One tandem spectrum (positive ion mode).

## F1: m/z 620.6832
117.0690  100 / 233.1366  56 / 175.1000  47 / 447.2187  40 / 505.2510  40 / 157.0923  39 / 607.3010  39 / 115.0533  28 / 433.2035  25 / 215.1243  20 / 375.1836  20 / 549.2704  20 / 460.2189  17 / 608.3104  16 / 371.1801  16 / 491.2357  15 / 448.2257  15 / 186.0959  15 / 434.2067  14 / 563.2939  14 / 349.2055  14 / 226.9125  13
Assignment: Small ions: 117.0690 C9H9+, 115.0533 C9H7+. It comes off at 631 s.

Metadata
Organism or sample type: Mus musculus
MS platform: maXis
Material: feces
Strain: C57BL/6NHsd
Study: Letrozole Treated Mice Fecal Metabolome
